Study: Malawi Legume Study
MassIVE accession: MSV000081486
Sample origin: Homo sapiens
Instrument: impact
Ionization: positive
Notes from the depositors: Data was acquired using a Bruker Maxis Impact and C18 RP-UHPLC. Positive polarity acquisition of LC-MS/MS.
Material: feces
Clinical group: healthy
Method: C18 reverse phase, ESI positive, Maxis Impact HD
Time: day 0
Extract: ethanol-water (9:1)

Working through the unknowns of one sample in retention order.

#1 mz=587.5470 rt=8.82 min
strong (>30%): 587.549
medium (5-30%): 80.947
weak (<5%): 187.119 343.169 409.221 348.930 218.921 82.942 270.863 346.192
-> Tentative composition C36H72N2NaO2+. This ion alone may not settle the call.

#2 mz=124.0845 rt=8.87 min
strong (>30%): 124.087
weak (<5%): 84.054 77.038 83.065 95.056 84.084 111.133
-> Ion C6H10N3+, likely [M+H]+ of C6H9N3; structure open.

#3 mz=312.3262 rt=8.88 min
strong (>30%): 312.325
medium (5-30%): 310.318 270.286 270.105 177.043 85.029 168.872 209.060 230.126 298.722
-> Tentative composition C20H42NO+. This scan alone may not settle the call.

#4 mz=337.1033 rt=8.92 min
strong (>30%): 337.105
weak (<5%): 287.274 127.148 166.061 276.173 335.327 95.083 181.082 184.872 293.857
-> Tentative composition C18H18NaO5+. This scan alone may not settle the call.

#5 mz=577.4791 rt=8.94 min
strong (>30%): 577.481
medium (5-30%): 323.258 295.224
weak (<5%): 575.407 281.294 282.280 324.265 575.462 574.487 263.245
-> Tentative composition C34H66NaO5+. This scan alone may not settle the call.

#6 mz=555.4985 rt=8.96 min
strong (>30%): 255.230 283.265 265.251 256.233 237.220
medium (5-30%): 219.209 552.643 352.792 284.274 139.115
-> Tentative composition C34H67O5+. Estimated probability 0.85.
Peak formulas, by exact mass: 283.265 C18H35O2+; 265.251 C18H33O+; 255.230 C16H31O2+; 237.220 C16H29O+; 219.209 C16H27+
Ranked candidates for C34H66O5 [M+H]+: 16-(18-hydroxyoctadecanoyloxy)hexadecanoic acid, O=C(O)CCCCCCCCCCCCCCCOC(=O)CCCCCCCCCCCCCCCCCO: 9%; 11-(11-hydroxyhexadecanoyloxy)octadecanoic acid, CCCCCCCC(CCCCCCCCCC(=O)O)OC(=O)CCCCCCCCCC(O)CCCCC: 4%; not listed: 87%

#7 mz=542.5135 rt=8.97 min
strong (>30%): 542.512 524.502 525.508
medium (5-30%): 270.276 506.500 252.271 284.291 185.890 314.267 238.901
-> Ion C33H68NO4+, likely [M+H]+ of C33H67NO4; structure open. Likely class: Sphingolipids. Estimated probability 0.80.
Peak formulas, by exact mass: 542.512 C33H68NO4+ precursor; 524.502 C33H66NO3+ loss of H2O; 314.267 C18H36NO3+

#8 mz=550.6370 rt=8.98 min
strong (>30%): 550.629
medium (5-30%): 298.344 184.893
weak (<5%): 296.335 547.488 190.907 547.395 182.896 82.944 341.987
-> No formula scored well. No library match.

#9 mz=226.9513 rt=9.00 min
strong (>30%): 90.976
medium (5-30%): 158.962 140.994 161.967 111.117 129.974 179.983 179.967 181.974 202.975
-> Likely salt cluster ion: C3HO4F3Na3+. Estimated probability 0.97.

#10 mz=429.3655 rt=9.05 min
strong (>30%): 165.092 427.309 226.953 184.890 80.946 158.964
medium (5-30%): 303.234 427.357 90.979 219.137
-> Small ions: 165.092 C10H13O2+. No formula scored well. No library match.

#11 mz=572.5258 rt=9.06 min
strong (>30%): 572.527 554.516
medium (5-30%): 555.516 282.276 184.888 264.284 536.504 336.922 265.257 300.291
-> Probably Cer 34:0;O4, C34H69NO5, as [M+H]+.

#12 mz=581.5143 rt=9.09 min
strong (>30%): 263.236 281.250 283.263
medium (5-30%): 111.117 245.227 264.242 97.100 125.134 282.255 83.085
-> [M+H]+ of C36H68O5; a weak lead is 12-[(Z,12R)-12-hydroxyoctadec-9-enoyl]oxyoctadecanoic acid, CCCCCCC(O)CC=CCCCCCCCC(=O)OC(CCCCCC)CCCCCCCCCCC(=O)O or something close to it. Likely class: Fatty Acyls. Estimated probability 0.51.
Peak formulas, by exact mass: 283.263 C18H35O2+; 263.236 C18H31O+; 245.227 C18H29+; 125.134 C9H17+; 111.117 C8H15+; 97.100 C7H13+; 83.085 C6H11+
Ranked candidates for C36H68O5 [M+H]+: 12-[(Z,12R)-12-hydroxyoctadec-9-enoyl]oxyoctadecanoic acid, CCCCCCC(O)CC=CCCCCCCCC(=O)OC(CCCCCC)CCCCCCCCCCC(=O)O: 24%; not listed: 76%

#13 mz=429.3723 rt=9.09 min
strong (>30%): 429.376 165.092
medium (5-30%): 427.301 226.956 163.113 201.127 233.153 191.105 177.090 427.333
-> Tentative composition C29H49O2+. Estimated probability 0.80.
Peak formulas, by exact mass: 429.376 C29H49O2+ precursor; 233.153 C15H21O2+ loss of C14H28; 201.127 C14H17O+; 177.090 C11H13O2+; 165.092 C10H13O2+; 163.113 C11H15O+

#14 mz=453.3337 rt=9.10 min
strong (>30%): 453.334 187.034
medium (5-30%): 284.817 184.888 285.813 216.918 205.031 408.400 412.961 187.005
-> Tentative composition C30H45O3+. This scan alone may not settle the call.

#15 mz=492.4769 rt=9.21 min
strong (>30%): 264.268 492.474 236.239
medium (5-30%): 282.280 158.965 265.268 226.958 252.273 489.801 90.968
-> Tentative composition C32H62NO2+.

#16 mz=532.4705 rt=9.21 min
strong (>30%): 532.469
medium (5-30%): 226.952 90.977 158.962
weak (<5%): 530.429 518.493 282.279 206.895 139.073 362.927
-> The ion is C32H63NNaO3+. This ion alone may not settle the call.

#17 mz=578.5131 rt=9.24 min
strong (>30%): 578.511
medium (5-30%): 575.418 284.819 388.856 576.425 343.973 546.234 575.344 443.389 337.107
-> Tentative composition C34H69NNaO4+. This ion alone may not settle the call.

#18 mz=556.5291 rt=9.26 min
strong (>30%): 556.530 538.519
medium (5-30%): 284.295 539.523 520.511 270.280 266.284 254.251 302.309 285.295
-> Probably Cer 34:0;O3, C34H69NO4, as [M+H]+. Estimated probability 0.82.
Peak formulas, by exact mass: 538.519 C34H68NO3+ loss of H2O; 520.511 C34H66NO2+ loss of 2 H2O; 284.295 C18H38NO+; 270.280 C17H36NO+; 266.284 C18H36N+

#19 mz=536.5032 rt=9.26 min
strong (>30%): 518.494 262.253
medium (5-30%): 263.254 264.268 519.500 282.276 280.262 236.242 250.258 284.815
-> Ion C34H66NO3+, likely [M+H]+ of C34H65NO3; structure open. This scan alone may not settle the call. Estimated probability 0.82.
Peak formulas, by exact mass: 518.494 C34H64NO2+ loss of H2O; 280.262 C18H34NO+; 264.268 C18H34N+; 262.253 C18H32N+

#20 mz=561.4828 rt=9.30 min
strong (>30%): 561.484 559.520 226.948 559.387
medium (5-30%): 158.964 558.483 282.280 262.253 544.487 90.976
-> Tentative composition C34H66NaO4+. This ion alone may not settle the call. Much of the strong signal is not assigned to this ion.

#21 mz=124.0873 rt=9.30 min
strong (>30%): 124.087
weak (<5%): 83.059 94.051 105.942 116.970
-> The ion is C6H10N3+. This scan alone may not settle the call.

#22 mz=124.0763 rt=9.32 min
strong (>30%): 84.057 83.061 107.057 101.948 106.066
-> Ion C7H10NO+, likely [M+H]+ of C7H9NO; structure open.

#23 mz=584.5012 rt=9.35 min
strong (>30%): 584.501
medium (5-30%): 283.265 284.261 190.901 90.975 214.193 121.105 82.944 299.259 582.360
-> Tentative composition C36H67NNaO3+. This ion alone may not settle the call.

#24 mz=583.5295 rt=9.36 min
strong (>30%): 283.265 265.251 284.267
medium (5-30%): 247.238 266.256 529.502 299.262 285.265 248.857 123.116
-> The ion is C36H71O5+. This scan alone may not settle the call. Estimated probability 0.92.
Peak formulas, by exact mass: 529.502 C36H65O2+ loss of 3 H2O; 283.265 C18H35O2+; 265.251 C18H33O+; 123.116 C9H15+
Ranked candidates for C36H70O5 [M+H]+: 12-(12-hydroxyoctadecanoyloxy)octadecanoic acid, CCCCCCC(O)CCCCCCCCCCC(=O)OC(CCCCCC)CCCCCCCCCCC(=O)O: 19%; 2-(2-hexadecanoyloxyethoxy)ethyl hexadecanoate, CCCCCCCCCCCCCCCC(=O)OCCOCCOC(=O)CCCCCCCCCCCCCCC: 9%; 12-(7-hydroxyoctadecanoyloxy)octadecanoic acid, CCCCCCCCCCCC(O)CCCCCC(=O)OC(CCCCCC)CCCCCCCCCCC(=O)O: 7%; 2-(12-hydroxyoctadecanoyloxy)octadecanoic acid, CCCCCCCCCCCCCCCCC(OC(=O)CCCCCCCCCCC(O)CCCCCC)C(=O)O: 5%; 4-(12-hydroxyoctadecanoyloxy)octadecanoic acid, CCCCCCCCCCCCCCC(CCC(=O)O)OC(=O)CCCCCCCCCCC(O)CCCCCC: 3%; not listed: 57%

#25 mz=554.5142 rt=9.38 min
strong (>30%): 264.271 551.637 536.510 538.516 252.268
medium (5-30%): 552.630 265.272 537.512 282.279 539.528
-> The ion is C34H68NO4+.

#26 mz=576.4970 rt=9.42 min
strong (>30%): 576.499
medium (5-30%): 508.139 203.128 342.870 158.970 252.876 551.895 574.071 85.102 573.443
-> The ion is C34H67NNaO4+. This ion alone may not settle the call.

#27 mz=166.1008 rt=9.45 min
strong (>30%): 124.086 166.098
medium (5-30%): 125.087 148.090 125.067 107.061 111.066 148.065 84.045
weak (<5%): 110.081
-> Precursor loses H2O to 148.090. No formula scored well. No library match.

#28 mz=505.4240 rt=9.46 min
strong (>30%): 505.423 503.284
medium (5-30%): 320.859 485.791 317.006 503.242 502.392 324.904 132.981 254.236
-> Tentative composition C30H58NaO4+. This ion alone may not settle the call.

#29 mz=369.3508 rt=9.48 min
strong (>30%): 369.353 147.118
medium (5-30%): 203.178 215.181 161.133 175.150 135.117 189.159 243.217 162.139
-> The ion is C27H45+. This scan alone may not settle the call.

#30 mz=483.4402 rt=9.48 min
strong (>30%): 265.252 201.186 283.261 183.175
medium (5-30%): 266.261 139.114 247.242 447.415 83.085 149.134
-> [M+H]+ of C30H58O4; a weak lead is 12-dodecanoyloxyoctadecanoic acid, CCCCCCCCCCCC(=O)OC(CCCCCC)CCCCCCCCCCC(=O)O or something close to it. Likely class: Fatty Acyls. Estimated probability 0.51.
Peak formulas, by exact mass: 265.252 C18H33O+; 247.242 C18H31+; 201.186 C12H25O2+; 183.175 C12H23O+; 83.085 C6H11+
Ranked candidates for C30H58O4 [M+H]+: FAHFA 30:0, CCCCCCCCCCCC(=O)OC(CCCCCCCCC)CCCCCCCC(=O)O: 10%; 12-dodecanoyloxyoctadecanoic acid, CCCCCCCCCCCC(=O)OC(CCCCCC)CCCCCCCCCCC(=O)O: 10%; 10-dodecanoyloxyoctadecanoic acid, CCCCCCCCCCCC(=O)OC(CCCCCCCC)CCCCCCCCC(=O)O: 4%; not listed: 76%

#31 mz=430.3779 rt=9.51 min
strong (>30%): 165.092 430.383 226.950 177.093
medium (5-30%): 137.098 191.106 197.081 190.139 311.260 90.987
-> Tentative composition C29H49O2+. What was isolated is the M+1 isotope of that ion.

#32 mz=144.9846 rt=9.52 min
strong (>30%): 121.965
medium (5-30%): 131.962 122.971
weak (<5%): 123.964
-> Reads as inorganic or metal-containing ion. Estimated probability 0.80.

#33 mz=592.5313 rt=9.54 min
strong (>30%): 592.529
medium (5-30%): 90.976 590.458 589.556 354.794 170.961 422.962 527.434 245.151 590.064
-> Tentative composition C37H70NO4+. This scan alone may not settle the call.

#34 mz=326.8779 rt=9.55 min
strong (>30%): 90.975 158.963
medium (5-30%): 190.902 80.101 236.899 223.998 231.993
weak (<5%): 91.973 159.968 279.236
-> Likely salt cluster ion: C2H6O6Cl2Na4K+. Estimated probability 0.97.
